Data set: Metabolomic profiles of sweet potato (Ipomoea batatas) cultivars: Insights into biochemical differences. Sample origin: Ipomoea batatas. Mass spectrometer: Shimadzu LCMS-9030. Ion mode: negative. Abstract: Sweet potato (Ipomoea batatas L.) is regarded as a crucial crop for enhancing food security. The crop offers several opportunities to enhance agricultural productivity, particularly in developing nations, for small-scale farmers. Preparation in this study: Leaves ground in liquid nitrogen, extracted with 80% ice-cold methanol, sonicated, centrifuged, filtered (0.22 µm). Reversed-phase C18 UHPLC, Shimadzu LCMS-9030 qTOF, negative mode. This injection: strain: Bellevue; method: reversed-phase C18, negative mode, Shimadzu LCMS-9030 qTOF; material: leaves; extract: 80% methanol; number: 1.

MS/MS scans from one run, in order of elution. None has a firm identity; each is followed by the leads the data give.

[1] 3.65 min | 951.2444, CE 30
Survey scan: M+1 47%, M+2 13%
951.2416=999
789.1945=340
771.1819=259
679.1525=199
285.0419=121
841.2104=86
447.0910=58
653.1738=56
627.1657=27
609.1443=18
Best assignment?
Best ion formula, uncertain: C42H47O25-.

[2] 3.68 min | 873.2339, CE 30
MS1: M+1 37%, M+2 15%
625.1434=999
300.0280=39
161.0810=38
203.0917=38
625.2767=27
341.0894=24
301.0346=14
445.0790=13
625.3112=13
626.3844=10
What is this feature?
Best ion formula, uncertain: C37H45O24-.

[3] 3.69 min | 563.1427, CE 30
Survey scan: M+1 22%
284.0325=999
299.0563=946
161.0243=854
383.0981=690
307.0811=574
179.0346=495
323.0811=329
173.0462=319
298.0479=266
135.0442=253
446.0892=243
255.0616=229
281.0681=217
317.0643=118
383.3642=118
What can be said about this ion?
Reads as multiply charged ion. This ion alone may not settle the call. Estimated probability 0.90.

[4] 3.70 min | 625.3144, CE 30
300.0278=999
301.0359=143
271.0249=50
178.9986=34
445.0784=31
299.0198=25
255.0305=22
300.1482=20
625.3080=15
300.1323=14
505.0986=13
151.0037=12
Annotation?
Formula candidates: C34H45N2O9- 0.50. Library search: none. The spectrum may be mixed.

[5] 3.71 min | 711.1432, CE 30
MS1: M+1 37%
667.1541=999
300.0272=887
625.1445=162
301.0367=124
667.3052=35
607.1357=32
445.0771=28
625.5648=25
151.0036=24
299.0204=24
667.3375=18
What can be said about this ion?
Likely formula C30H32O20 ([M-H]-, ion C30H31O20-).

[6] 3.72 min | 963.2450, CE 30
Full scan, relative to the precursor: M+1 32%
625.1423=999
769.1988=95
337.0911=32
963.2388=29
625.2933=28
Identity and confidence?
Likely formula C43H48O25 ([M-H]-, ion C43H47O25-). Class: Flavonoids. Estimated probability 0.86.
Peak assignments: m/z 625.1423 C27H29O17- | m/z 769.1988 C37H37O18- | m/z 963.2388 precursor

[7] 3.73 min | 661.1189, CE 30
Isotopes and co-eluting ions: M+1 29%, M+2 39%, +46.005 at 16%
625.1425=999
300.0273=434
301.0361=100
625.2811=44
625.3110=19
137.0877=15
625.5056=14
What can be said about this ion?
Likely Quercetin 3-O-sophoroside, O=c1c(OC2OC(CO)C(O)C(O)C2OC2OC(CO)C(O)C(O)C2O)c(-c2ccc(O)c(O)c2)oc2cc(O)cc(O)c12 or a close isomer (C27H30O17, [M+Cl]-). Estimated probability 0.90.
Candidates for C27H30O17 [M+Cl]-, with the chance of each: Quercetin 3-O-sophoroside, O=c1c(OC2OC(CO)C(O)C(O)C2OC2OC(CO)C(O)C(O)C2O)c(-c2ccc(O)c(O)c2)oc2cc(O)cc(O)c12 0.20 | something else 0.80
Peak assignments: m/z 300.0273 C15H8O7-• | m/z 301.0361 C15H9O7- | m/z 625.1425 C27H29O17- loss of HCl

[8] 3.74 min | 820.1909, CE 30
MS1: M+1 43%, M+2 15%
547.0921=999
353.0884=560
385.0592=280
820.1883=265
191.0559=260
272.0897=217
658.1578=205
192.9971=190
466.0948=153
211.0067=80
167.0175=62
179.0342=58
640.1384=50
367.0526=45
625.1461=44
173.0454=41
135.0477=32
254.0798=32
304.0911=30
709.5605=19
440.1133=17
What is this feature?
Best ion formula, uncertain: C35H38N3O18S-. Estimated probability 0.61.
Peak assignments: m/z 167.0175 C8H7O2S- | m/z 173.0454 C7H9O5- | m/z 179.0342 C9H7O4- | m/z 191.0559 C7H11O6- | m/z 192.9971 C9H5O3S- | m/z 211.0067 C9H7O4S- | m/z 272.0897 C12H16O7-• | m/z 353.0884 C16H17O9- | m/z 367.0526 C12H15O13- | m/z 625.1461 C33H25N2O11- | m/z 640.1384 C33H26N3O9S- | m/z 820.1883 precursor
